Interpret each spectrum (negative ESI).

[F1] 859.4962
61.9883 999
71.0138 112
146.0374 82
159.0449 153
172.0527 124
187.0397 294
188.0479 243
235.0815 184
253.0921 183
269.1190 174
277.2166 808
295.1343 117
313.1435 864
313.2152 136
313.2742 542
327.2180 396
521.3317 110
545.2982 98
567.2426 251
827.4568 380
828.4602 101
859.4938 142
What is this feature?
By mass alone: 71.0138 C3H3O2-. No formula scored well. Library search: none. CE 27.5.

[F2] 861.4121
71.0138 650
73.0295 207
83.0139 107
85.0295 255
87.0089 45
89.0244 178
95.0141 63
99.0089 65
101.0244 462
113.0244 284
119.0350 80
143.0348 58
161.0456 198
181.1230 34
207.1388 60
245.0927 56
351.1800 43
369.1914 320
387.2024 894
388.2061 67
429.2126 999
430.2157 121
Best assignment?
By mass alone: 113.0244 C5H5O3-, 101.0244 C4H5O3-, 99.0089 C4H3O3-, 95.0141 C5H3O2-, 89.0244 C3H5O3-, 85.0295 C4H5O2-, 83.0139 C4H3O2-, 73.0295 C3H5O2-, 71.0138 C3H3O2-. Often a marker: 113.0244 (hexuronic acid or hexose fragment), 89.0244 (lactate); isomers are possible. No formula scored well. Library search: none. CE 27.5.

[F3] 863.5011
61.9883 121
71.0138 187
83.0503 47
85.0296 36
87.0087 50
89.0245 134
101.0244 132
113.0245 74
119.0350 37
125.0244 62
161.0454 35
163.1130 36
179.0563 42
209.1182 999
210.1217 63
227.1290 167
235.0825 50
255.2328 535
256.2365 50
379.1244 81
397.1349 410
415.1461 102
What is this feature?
Tentative composition C43H75O17-. Confidence 0.62. CE 27.5.
Peak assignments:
- 71.0138 C3H3O2-
- 83.0503 C5H7O-
- 87.0087 C3H3O3-
- 89.0245 C3H5O3-
- 101.0244 C4H5O3-
- 113.0245 C5H5O3-
- 125.0244 C6H5O3-
- 179.0563 C6H11O6-
- 209.1182 C12H17O3-
- 227.1290 C12H19O4-
- 235.0825 C9H15O7-
- 255.2328 C16H31O2-
- 415.1461 C15H27O13-

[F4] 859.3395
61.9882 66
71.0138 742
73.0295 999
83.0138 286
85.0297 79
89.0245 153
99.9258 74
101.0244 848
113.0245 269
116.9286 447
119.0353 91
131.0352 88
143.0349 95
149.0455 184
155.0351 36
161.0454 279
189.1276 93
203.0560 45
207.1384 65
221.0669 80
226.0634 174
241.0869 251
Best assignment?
By mass alone: 131.0352 C5H7O4-, 119.0353 C4H7O4-, 113.0245 C5H5O3-, 101.0244 C4H5O3-, 89.0245 C3H5O3-, 85.0297 C4H5O2-, 83.0138 C4H3O2-, 73.0295 C3H5O2-, 71.0138 C3H3O2-. Often a marker: 113.0245 (hexuronic acid or hexose fragment), 89.0245 (lactate); isomers are possible. No formula scored well. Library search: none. CE 27.5.

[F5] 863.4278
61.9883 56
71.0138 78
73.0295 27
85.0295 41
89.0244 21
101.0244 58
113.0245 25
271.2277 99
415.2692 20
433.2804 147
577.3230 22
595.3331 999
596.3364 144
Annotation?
By mass alone: 101.0244 C4H5O3-, 71.0138 C3H3O2-. No formula scored well. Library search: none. CE 27.5.

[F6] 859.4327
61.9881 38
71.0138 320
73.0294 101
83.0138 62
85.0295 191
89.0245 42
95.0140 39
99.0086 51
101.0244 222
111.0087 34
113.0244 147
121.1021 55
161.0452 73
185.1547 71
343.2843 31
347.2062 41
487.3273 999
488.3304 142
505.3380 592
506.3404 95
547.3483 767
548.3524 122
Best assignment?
By mass alone: 113.0244 C5H5O3-, 101.0244 C4H5O3-, 99.0086 C4H3O3-, 85.0295 C4H5O2-, 83.0138 C4H3O2-, 73.0294 C3H5O2-, 71.0138 C3H3O2-. No formula scored well. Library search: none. CE 27.5.

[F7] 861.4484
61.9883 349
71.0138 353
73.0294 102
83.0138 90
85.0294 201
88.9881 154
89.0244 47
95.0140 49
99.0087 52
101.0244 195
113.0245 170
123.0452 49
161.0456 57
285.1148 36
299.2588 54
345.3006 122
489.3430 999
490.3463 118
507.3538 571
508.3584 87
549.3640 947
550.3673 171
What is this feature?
Tentative composition C42H69O18-. CE 27.5.

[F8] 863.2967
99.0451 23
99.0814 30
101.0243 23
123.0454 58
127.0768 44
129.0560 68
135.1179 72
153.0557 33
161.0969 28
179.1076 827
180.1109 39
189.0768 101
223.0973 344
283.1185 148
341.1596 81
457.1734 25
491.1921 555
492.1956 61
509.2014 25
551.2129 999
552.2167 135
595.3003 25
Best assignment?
By mass alone: 135.1179 C10H15-, 129.0560 C6H9O3-, 123.0454 C7H7O2-. No formula scored well. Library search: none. CE 27.5.

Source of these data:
Species named by the depositors: Bletilla striata
Mass spectrometer: Q Exactive
Dataset: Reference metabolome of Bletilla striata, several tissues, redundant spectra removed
